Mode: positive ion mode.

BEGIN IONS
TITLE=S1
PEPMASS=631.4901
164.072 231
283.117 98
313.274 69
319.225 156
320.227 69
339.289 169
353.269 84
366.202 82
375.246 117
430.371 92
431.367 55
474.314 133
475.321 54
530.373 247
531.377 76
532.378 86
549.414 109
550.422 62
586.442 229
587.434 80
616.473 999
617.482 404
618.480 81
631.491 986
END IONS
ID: Best ion formula, uncertain: C37H68NaO6+. Eluted at 671 s.

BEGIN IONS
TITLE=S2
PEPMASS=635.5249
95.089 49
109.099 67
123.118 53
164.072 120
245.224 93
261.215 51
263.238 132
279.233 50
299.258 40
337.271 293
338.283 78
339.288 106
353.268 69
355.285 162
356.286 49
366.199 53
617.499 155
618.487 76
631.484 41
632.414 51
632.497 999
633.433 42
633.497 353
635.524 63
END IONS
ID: Best ion formula, uncertain: C39H71O6+. Eluted at 668 s.

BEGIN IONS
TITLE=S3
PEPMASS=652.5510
95.084 65
109.102 48 C8H13+
149.131 47
155.143 53 C10H19O+
175.152 54
213.147 60
245.225 82
246.225 41
261.220 54 C18H29O+
263.235 124 C18H31O+
321.238 128
335.259 51 C21H35O3+
337.274 999 C21H37O3+
338.279 210
339.286 121
355.287 171 C24H37NO+•
356.291 59
617.516 123 C39H69O5+
618.517 101
650.540 55
END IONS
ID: Best ion formula, uncertain: C39H74NO6+. Eluted at 667 s.

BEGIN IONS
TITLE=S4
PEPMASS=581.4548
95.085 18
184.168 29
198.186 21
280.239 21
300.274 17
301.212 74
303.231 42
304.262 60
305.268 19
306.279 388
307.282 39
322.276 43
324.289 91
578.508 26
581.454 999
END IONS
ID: Best ion formula, uncertain: C36H62NaO4+. This ion alone may not settle the call. Eluted at 658 s.

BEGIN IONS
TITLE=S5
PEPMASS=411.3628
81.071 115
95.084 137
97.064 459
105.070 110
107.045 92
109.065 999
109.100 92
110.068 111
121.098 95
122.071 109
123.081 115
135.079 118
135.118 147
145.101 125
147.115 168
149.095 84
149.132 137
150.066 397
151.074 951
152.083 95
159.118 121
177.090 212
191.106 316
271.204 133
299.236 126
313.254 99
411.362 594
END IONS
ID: Best ion formula, uncertain: C29H47O+. This ion alone may not settle the call. Eluted at 650 s.

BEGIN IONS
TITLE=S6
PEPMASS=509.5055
226.216 160 C14H28NO+
253.265 180 C16H33N2+
254.249 870 C16H32NO+
255.250 174
271.273 105 C16H35N2O+
281.293 190 C18H37N2+
282.279 999 C18H36NO+
283.283 219
299.302 132
310.312 81
311.319 53
507.320 47
509.506 58 C32H65N2O2+ precursor
END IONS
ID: Tentatively N-[2-(tetradecanoylamino)ethyl]hexadecanamide, CCCCCCCCCCCCCCCC(=O)NCCNC(=O)CCCCCCCCCCCCC or a related isomer (C32H64N2O2, [M+H]+). Likely class: Fatty Acyls. Estimated probability 0.50. Eluted at 670 s.
Candidates for C32H64N2O2 [M+H]+, with the chance of each: 0.50 N-[2-(tetradecanoylamino)ethyl]hexadecanamide, CCCCCCCCCCCCCCCC(=O)NCCNC(=O)CCCCCCCCCCCCC; 0.50 other

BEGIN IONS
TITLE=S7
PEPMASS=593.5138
95.085 77 C7H11+
109.103 52
123.119 56
137.132 47 C10H17+
161.132 47 C12H17+
239.236 85 C16H31O+
245.227 75 C18H29+
257.253 60
263.237 139 C18H31O+
313.274 999 C19H37O3+
314.277 228
337.273 709 C21H37O3+
338.278 146
339.290 58 C21H39O3+
575.504 197 C37H67O4+
576.507 105
591.492 50
END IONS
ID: Best ion formula, uncertain: C37H69O5+. Eluted at 669 s.

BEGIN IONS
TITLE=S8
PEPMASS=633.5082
95.086 94 C7H11+
97.104 50
107.086 87 C8H11+
109.102 80 C8H13+
121.101 81 C9H13+
123.116 108 C9H15+
133.102 81 C10H13+
135.118 106
147.117 89 C11H15+
149.132 62 C11H17+
153.128 108 C10H17O+
161.130 61
163.150 81
171.104 57
227.127 159 C12H19O4+
243.210 67 C18H27+
245.225 53 C18H29+
250.254 50
261.219 177
262.224 52
263.235 57
264.269 94
279.232 324 C18H31O2+
280.236 55
337.273 999 C21H37O3+
338.275 215
339.282 72
353.268 476 C21H37O4+
354.276 108
507.371 47
615.499 305 C39H67O5+
616.501 185
617.508 73
630.479 107
631.495 63
633.512 169 C39H69O6+ precursor
END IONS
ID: Likely formula C39H68O6 ([M+H]+, ion C39H69O6+). Likely class: Glycerolipids. Estimated probability 0.96. Eluted at 649 s.

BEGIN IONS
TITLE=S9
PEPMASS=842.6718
262.253 219 C18H32N+
263.242 96
280.262 401 C18H34NO+
281.266 72
298.275 206 C18H36NO2+
299.278 66
307.262 81 C20H35O2+
316.284 62 C18H38NO3+
424.379 80 C26H50NO3+
626.582 43
644.601 240
645.601 94 C39H81O6+
662.609 999 C42H80NO4+
663.614 518
664.608 109
680.619 605 C42H82NO5+
681.624 281
682.622 66
838.640 69
839.641 125
840.644 47
END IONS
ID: Tentatively the lipid HexCer 42:2;O4 (C48H91NO10, [M+H]+). Estimated probability 0.63. Eluted at 679 s.

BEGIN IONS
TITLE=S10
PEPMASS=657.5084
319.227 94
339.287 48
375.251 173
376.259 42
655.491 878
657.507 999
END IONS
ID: Composition C39H70NaO6+; not identified further. Eluted at 646 s.

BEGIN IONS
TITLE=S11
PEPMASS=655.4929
317.211 78 C20H29O3+
319.226 60 C20H31O3+
320.236 46 C20H32O3+•
372.288 45
375.247 79
653.488 59
655.493 999
END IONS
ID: Best ion formula, uncertain: C39H68NaO6+. A better scan would help confirm this. Estimated probability 0.71. Eluted at 654 s.

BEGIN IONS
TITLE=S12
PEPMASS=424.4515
172.170 103 C10H22NO+
200.201 52 C12H26NO+
228.234 47
424.452 999 C28H58NO+ precursor
END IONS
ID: Likely formula C28H57NO ([M+H]+, ion C28H58NO+). Estimated probability 0.72. Eluted at 685 s.
Candidates for C28H57NO [M+H]+, with the chance of each: 0.40 N-octadecyldecanamide, CCCCCCCCCCCCCCCCCCNC(=O)CCCCCCCCC; 0.16 N-tetradecyltetradecanamide, CCCCCCCCCCCCCCNC(=O)CCCCCCCCCCCCC; 0.12 7,7-dimethyl-N-octadecyloctanamide, CCCCCCCCCCCCCCCCCCNC(=O)CCCCCC(C)(C)C; 0.10 N-hexadecyldodecanamide, CCCCCCCCCCCCCCCCNC(=O)CCCCCCCCCCC; 0.22 other

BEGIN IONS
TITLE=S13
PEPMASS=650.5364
95.086 88 C7H11+
97.102 41 C7H13+
109.100 84 C8H13+
121.101 99 C9H13+
123.117 85 C9H15+
135.116 82 C10H15+
137.134 71
161.131 52
229.141 44
233.230 50
243.211 94 C18H27+
245.228 59
261.220 227 C18H29O+
263.238 101 C18H31O+
279.233 188
280.237 45
319.226 197 C20H31O3+
335.256 205 C21H35O3+
337.274 999 C21H37O3+
338.275 201
339.291 109 C21H39O3+
353.269 462 C21H37O4+
354.276 69
375.252 205
615.498 157 C39H67O5+
END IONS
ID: Likely formula C39H68O6 ([M+NH4]+, ion C39H72NO6+). Likely class: Glycerolipids. Estimated probability 0.84. Eluted at 649 s.

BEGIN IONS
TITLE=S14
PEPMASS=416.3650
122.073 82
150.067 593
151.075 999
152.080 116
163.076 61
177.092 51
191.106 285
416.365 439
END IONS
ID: Tentative formulas, best first: C24H51NO2P+, score 0.12. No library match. Eluted at 650 s.

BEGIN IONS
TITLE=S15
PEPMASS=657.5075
109.100 7 C8H13+
264.251 7
321.239 132 C18H34NaO3+
322.244 38
337.272 41
338.276 20
339.281 10
359.250 8
377.267 45
378.271 13
657.507 999 C39H70NaO6+ precursor
END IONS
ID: Best ion formula, uncertain: C39H70NaO6+. A better scan would help confirm this. Estimated probability 0.88. Eluted at 667 s.

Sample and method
Source given for the study: food metagenome
Acquired on: maXis
Method: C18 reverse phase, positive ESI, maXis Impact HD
Extract: ethanol-water
Material: food
Study: GFOP - Food - Plate1-26;28
Tags: Food, Global FoodOmics, GFOP, Beverage
